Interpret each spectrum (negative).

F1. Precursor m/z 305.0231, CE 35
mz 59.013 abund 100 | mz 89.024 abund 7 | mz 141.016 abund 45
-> Reads as salt cluster ion (C8H12O8Na3-). (p = 0.96). Observed at 8.1 min.

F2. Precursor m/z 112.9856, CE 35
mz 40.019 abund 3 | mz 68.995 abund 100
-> [M-H]- of C2HF3O2; a weak lead is Trifluoroacetic acid, O=C(O)C(F)(F)F or something close to it. Class: Carboxylic acids and derivatives. (p = 0.52). Observed at 8.1 min.
Annotated peaks: 68.995 = CF3- (loss of CO2)
Ranked candidates for C2HF3O2 [M-H]-: Trifluoroacetic acid, O=C(O)C(F)(F)F 0.49 | other 0.51

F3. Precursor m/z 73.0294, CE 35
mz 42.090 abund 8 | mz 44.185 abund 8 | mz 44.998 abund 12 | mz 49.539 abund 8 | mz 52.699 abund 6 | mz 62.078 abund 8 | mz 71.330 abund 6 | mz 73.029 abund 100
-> Composition C3H5O2-; not identified further. Observed at 8.1 min.

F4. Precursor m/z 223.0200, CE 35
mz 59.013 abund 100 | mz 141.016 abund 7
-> Reads as salt cluster ion (C6H9O6Na2-). (p = 0.97). Observed at 8.1 min.

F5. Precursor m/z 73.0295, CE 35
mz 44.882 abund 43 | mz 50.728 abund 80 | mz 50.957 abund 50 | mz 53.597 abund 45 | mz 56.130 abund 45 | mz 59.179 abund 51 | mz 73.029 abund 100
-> Composition C3H5O2-; not identified further. This scan alone may not settle the call. Some main peaks are unassigned, so the spectrum may be mixed. Observed at 8.1 min.

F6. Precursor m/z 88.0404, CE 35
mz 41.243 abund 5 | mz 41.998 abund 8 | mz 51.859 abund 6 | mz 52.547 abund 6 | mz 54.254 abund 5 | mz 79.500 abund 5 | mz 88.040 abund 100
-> Composition C3H6NO2-; not identified further. This scan alone may not settle the call. Observed at 8.2 min.

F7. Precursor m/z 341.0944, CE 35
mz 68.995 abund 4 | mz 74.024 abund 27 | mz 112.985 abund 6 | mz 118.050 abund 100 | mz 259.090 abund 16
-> Ranked ion formulas (unconfirmed): C18H14FN2O4-, score 0.27. By mass alone: 118.050 C4H8NO3-, 74.024 C2H4NO2-. Often a marker: 74.024 (glycinate); isomers are possible. Observed at 8.2 min.

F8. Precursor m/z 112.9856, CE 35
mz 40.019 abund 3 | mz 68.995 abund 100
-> [M-H]- of C2HF3O2; a weak lead is Trifluoroacetic acid, O=C(O)C(F)(F)F or something close to it. Class: Carboxylic acids and derivatives. (p = 0.52). Observed at 8.2 min.
Annotated peaks: 68.995 = CF3- (loss of CO2)
Ranked candidates for C2HF3O2 [M-H]-: Trifluoroacetic acid, O=C(O)C(F)(F)F 0.49 | other 0.51

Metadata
Sample origin: Homo sapiens
Instrument: Thermo Orbitrap Fusion Lumos Tribrid
Clinical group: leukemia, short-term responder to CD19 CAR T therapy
Treatment: CD19 CAR T cell therapy
Material: bone marrow serum
Time: day 28 after CAR T infusion
Method: HILIC negative
Sample metadata: sample source: Bone marrow serum
Study: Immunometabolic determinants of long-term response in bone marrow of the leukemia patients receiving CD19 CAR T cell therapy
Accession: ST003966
